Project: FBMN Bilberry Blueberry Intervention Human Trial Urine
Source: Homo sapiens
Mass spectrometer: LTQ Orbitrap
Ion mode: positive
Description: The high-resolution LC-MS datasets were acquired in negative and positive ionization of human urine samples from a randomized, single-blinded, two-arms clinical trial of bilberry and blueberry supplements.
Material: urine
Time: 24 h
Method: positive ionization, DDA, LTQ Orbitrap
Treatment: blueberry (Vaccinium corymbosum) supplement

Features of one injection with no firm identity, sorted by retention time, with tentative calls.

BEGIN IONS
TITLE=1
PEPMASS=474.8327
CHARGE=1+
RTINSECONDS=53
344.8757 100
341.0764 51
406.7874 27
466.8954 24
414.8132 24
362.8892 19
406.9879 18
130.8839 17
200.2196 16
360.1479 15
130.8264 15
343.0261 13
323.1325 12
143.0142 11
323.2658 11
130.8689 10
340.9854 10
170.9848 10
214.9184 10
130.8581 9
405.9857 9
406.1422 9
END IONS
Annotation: Likely inorganic or metal-containing ion. This scan alone may not settle the call. Estimated probability 0.78.

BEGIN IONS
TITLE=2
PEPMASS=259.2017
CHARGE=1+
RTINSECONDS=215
130.0859 100 C6H12NO2+
241.1909 23 C13H25N2O2+ (H2O lost)
84.0803 21 C5H10N+
200.2127 16
196.1687 12 C12H22NO+ (CH5NO2 lost)
130.8630 11
130.8721 10
130.8845 10
130.9622 10
130.9737 8
168.0741 8
173.0495 8
195.7750 8
170.9709 8
130.9161 7
130.9901 7
130.8936 7
143.0268 7
131.0170 7
87.9993 7
173.0643 6
93.8799 6
END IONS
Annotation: Ion C13H27N2O3+, likely [M+H]+ of C13H26N2O3; structure open. Likely class: Carboxylic acids and derivatives. Estimated probability 0.79.

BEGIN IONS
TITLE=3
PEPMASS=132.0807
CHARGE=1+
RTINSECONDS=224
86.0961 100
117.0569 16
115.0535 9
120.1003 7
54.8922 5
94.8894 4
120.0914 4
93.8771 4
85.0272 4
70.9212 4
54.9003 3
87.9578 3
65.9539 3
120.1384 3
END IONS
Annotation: The ion is C9H10N+. Some main peaks are unassigned, so the spectrum may be mixed.

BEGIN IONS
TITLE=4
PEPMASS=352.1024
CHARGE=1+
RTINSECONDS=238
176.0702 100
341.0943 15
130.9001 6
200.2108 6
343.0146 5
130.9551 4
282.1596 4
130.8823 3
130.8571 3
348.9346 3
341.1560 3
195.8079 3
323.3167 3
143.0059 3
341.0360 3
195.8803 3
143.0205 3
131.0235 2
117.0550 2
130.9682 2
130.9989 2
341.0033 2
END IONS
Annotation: Neutral losses: C6H8O6 to 176.0702. Formula candidates: C16H18NO8+, score 0.12.

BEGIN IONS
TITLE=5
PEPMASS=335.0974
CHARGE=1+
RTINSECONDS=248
159.0650 100 C7H11O4+
127.0387 45 C6H7O3+
141.0542 27 C7H9O3+
200.2082 14
130.9445 11
130.8914 10
143.0136 9
130.9330 8
130.8496 8
130.9927 6
131.0347 6
93.8607 6
195.7943 6
143.0292 6
130.9213 6
87.9686 5
130.9628 5
87.9169 5
323.2679 5
323.4019 5
130.8651 5
156.0132 5
END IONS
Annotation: Tentative composition C13H19O10+. Estimated probability 0.58.

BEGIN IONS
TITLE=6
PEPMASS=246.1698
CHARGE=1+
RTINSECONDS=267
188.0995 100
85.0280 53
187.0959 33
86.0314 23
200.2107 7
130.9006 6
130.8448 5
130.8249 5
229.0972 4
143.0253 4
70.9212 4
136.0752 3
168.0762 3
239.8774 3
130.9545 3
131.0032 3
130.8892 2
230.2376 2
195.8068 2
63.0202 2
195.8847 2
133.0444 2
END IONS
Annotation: The ion is C12H24NO4+. Some main peaks are unassigned, so the spectrum may be mixed.

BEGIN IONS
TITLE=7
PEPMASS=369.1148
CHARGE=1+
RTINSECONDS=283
193.0493 100 C10H9O4+
341.0623 36
177.0544 19 C10H9O3+
200.2113 14
343.0152 13
185.0960 12 C13H13O+
270.2013 11
130.8996 9
352.9145 8
323.1758 8
130.9475 8
348.9226 8
120.0899 8
94.8857 8
130.8755 7
168.0786 7
130.8336 7
130.8574 6
142.9173 6
130.9337 6
341.1747 6
130.9185 6
END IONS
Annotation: Tentative composition C15H22NaO9+. Estimated probability 0.61.

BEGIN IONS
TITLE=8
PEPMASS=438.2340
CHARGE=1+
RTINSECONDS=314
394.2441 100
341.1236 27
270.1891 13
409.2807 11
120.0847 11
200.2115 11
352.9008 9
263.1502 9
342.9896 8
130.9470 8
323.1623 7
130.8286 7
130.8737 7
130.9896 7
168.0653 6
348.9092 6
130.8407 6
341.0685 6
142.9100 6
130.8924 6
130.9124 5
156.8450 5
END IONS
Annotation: Neutral losses: CO2 to 394.2441.

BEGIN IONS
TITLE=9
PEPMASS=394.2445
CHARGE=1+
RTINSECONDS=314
220.1075 100 C11H14N3O2+
263.1499 91 C13H19N4O2+
235.1549 39 C12H19N4O+
376.2336 21 C19H30N5O3+ (H2O lost)
341.1326 15
281.1600 15 C13H21N4O3+
295.1769 13 C16H25NO4+•
333.1908 12 C17H25N4O3+ (C2H7NO lost)
130.9178 10
270.1924 9 C12H24N5O2+
130.8747 7
200.2106 7
120.0860 7
352.9022 6
341.1798 6
130.9897 6
323.2734 5
130.9583 5
341.0011 5
348.9105 5
195.7735 4
343.0005 4
END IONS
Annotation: Ion C19H32N5O4+, likely [M+H]+ of C19H31N5O4; structure open. Estimated probability 0.82.

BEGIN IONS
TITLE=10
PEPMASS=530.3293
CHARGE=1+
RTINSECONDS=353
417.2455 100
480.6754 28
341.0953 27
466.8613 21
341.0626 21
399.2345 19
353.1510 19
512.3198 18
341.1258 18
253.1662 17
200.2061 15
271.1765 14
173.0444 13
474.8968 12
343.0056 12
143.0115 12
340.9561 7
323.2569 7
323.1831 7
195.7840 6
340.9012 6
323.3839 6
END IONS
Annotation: Formula candidates: C31H48NO4S+, score 0.28.

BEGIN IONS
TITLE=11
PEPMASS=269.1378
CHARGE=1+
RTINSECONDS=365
251.1276 100 C14H19O4+ (H2O lost)
233.1172 25 C14H17O3+ (2 H2O lost)
200.2081 21
120.0891 17
168.0750 12
130.9474 12
130.8311 11
130.8385 11
130.8742 10
172.9295 10
130.9913 9
130.8893 9
195.7866 8
130.9810 8
130.9300 8
251.0931 8
215.1083 8
130.8456 7
138.9054 7
87.9217 7
142.9158 7
130.9084 7
END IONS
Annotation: Tentative composition C14H21O5+. Estimated probability 0.83.

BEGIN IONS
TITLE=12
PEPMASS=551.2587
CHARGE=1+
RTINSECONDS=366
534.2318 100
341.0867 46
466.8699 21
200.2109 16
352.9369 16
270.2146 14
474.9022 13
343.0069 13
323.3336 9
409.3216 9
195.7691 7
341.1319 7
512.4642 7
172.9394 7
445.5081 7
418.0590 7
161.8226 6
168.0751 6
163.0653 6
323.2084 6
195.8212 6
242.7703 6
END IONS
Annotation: Neutral losses: NH3 to 534.2318.

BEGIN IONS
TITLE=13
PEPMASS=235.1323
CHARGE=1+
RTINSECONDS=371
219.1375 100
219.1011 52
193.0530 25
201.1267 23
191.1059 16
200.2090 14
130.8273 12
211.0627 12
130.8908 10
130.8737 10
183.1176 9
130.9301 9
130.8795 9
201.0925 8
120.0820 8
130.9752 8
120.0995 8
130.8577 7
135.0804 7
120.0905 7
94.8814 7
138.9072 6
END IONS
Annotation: Tentative composition C14H19O3+.

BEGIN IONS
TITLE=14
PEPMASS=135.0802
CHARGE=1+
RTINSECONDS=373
107.0852 100 C8H11+ (CO lost)
93.0696 49 C7H9+ (C2H2O lost)
79.0538 29 C6H7+ (C3H4O lost)
117.0694 11 C9H9+ (H2O lost)
107.0481 11 C7H7O+ (C2H4 lost)
130.8263 10
130.8719 9
130.8826 9
120.0867 8
130.8379 7
94.8834 7
130.9437 4
130.8610 4
71.9769 4
87.0180 4
59.9426 4
END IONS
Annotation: Ion C9H11O+, likely [M+H]+ of C9H10O; structure open. Estimated probability 0.81.

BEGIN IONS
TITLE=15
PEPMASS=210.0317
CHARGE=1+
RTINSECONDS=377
164.0260 100 C9H7ClN+ (CH2O2 lost)
200.2120 7
120.0867 5
130.9155 4
94.8832 4
130.8527 4
172.9252 4
168.0715 4
130.8682 3
142.9122 3
130.9593 3
130.8394 3
71.9765 3
195.8186 3
130.8820 2
130.8860 2
87.9031 2
130.8958 2
165.0607 2
133.0415 2
102.9403 2
164.1084 2
END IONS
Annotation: [M+H]+ of C10H8ClNO2; a weak lead is 4-Chloroindole-3-acetic acid, O=C(O)Cc1c[nH]c2cccc(Cl)c12 or something close to it. Likely class: Indoles and derivatives. Estimated probability 0.61.
Structure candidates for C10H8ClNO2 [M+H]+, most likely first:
- 4-Chloroindole-3-acetic acid, O=C(O)Cc1c[nH]c2cccc(Cl)c12 (0.44)
- 2-(5-chloro-1H-indol-3-yl)acetic acid, O=C(O)Cc1c[nH]c2ccc(Cl)cc12 (0.07)
- O=C(O)Cc1c[nH]c2c(Cl)cccc12 (0.06)
- other (0.43)

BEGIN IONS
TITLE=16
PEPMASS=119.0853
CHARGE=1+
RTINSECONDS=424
91.0539 100 C7H7+ (C2H4 lost)
54.7711 17
54.7597 14
54.7900 13
54.7800 12
54.7939 12
70.3483 11
54.7829 10
54.7765 10
54.8137 9
54.7565 9
54.8181 9
54.7874 8
85.2859 8
93.6548 7
54.8247 7
54.8065 7
94.8842 4
61.8940 2
END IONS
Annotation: The ion is C9H11+. Estimated probability 1.00.

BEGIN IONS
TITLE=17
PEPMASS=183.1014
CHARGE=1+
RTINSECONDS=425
165.0906 100 C10H13O2+ (H2O lost)
137.0958 28 C9H13O+ (CH2O2 lost)
155.0851 16
141.0697 14
119.0852 14 C9H11+ (CH2O2 + H2O lost)
141.9581 14
120.0879 9
130.9330 8
168.0951 8
130.8566 8
130.8869 8
130.8332 7
130.8648 7
130.9734 7
130.8393 7
168.0728 7
94.8844 6
170.9692 6
130.8754 6
130.9092 6
70.9210 6
112.9157 5
END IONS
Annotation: Ion C10H15O3+, likely [M+H]+ of C10H14O3; structure open. Estimated probability 0.82.

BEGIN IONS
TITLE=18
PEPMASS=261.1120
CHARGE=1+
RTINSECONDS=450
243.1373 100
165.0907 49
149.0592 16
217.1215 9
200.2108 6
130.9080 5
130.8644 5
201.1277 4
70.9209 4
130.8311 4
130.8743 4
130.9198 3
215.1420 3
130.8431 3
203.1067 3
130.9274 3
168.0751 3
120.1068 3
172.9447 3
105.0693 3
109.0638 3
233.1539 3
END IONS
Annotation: Tentative composition C15H17O4+. Some main peaks are unassigned, so the spectrum may be mixed.

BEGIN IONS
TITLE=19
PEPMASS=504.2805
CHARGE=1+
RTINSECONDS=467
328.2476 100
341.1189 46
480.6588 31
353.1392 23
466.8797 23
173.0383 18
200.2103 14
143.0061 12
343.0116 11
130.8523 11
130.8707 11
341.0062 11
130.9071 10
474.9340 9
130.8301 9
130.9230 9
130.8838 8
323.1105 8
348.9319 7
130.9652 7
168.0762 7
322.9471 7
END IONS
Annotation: Tentative composition C24H42NO10+. Some main peaks are unassigned, so the spectrum may be mixed.

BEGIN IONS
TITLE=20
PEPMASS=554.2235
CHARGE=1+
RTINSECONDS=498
519.1854 100 C26H31O11+ (H2O + NH3 lost)
341.1263 24 C19H19NO5+•
466.8698 11
352.9027 9
270.1926 8
343.0088 8
200.2104 8
480.3391 5
172.9232 5
323.2179 5
409.2874 5
193.0862 4 C11H13O3+
474.8951 4
341.2385 4
323.3430 4
348.9412 4
348.9082 4
156.8464 3
529.2313 3
323.1637 3
244.1912 3
142.9126 3
END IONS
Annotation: Tentative composition C26H36NO12+. Estimated probability 0.71.

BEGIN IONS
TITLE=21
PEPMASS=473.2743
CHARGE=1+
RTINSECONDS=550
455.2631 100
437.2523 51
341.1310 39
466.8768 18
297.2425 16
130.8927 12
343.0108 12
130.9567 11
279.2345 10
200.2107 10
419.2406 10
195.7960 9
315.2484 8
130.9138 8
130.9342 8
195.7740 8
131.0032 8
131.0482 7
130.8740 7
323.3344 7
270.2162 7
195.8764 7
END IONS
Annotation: Neutral losses: H2O to 455.2631, 2 H2O to 437.2523, C6H8O6 to 297.2425.
